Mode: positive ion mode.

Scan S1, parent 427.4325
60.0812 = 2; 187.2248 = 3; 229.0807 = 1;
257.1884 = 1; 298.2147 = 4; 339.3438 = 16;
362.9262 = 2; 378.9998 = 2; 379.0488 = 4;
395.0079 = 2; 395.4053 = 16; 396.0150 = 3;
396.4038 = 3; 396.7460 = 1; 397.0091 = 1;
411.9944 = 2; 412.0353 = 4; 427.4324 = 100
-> Precursor loses CH4O to 395.4053. Observed at 15.0 min.

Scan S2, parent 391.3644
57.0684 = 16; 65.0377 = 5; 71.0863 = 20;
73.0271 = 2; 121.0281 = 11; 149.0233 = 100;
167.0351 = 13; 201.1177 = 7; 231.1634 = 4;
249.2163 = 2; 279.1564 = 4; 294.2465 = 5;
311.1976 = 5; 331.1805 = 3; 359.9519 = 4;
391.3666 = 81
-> Ion formula probably C23H48N2NaO+. This ion alone may not settle the call. Observed at 15.1 min.

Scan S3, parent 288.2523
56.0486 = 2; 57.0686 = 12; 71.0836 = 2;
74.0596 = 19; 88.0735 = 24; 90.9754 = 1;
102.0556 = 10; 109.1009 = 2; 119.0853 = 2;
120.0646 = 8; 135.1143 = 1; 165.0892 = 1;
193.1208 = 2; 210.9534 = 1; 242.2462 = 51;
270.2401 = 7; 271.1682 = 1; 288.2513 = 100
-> C16H34NO3+; most likely C16H33NO3 as [M+H]+. No structure assigned. Observed at 14.9 min.
Fragment ions: 56.0486 = C3H6N+; 57.0686 = C4H9+; 74.0596 = C3H8NO+; 109.1009 = C8H13+; 120.0646 = C4H10NO3+; 242.2462 = C15H32NO+ (CH2O2 lost); 270.2401 = C16H32NO2+ (H2O lost); 288.2513 = C16H34NO3+ precursor
Ranked candidates for C16H33NO3 [M+H]+: 2-[dodecyl(2-hydroxyethyl)amino]acetic acid, CCCCCCCCCCCCN(CCO)CC(=O)O 0.25; other 0.75

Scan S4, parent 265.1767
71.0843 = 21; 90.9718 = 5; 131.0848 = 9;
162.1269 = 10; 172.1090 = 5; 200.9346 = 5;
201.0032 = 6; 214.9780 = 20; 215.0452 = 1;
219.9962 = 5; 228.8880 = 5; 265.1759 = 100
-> Ion formula probably C14H26NaO3+. This ion alone may not settle the call. Observed at 14.9 min.

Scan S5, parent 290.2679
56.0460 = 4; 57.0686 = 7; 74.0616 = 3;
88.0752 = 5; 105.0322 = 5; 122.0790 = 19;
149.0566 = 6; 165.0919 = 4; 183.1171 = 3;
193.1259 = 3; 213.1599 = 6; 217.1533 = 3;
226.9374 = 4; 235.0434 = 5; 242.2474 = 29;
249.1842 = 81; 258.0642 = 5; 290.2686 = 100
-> Ion formula probably C16H36NO3+. This scan alone may not settle the call. Observed at 15.0 min.

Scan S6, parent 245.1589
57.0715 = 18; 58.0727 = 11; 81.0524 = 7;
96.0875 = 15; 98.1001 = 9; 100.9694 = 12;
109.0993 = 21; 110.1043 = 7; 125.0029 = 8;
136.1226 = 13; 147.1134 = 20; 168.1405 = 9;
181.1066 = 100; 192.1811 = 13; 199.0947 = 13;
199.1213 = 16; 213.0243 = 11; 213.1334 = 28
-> Precursor loses CH4O to 213.1334. Observed at 14.9 min.

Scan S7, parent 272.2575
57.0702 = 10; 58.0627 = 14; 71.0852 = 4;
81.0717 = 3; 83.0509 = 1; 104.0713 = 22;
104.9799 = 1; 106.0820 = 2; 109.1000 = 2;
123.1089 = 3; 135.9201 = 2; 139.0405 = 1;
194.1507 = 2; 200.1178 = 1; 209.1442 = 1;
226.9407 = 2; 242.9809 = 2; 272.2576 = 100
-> Ion formula C16H34NO2+; adduct and structure open. This scan alone may not settle the call. Observed at 14.9 min.

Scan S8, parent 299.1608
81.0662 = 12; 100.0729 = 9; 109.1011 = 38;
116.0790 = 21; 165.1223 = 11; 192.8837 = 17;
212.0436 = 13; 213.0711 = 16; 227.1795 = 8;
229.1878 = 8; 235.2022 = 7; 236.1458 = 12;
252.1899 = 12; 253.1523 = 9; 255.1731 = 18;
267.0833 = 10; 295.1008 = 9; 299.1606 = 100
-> Ion formula probably C17H24NaO3+. This ion alone may not settle the call. Observed at 14.9 min.

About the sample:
Organism or sample type: Mus musculus
Instrument: 6545 Q-TOF LC/MS
Latitude and longitude as deposited: 40.00 N, 83.02 W
Material: bronchoalveolar lavage fluid
Extract: chloroform-methanol-water (1:3:1)
Treatment: untreated
Health: healthy
Title: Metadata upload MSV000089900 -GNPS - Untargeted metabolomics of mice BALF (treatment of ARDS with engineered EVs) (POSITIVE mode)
Tags: BALF, Mouse, ARDS, Extracellular vesicles
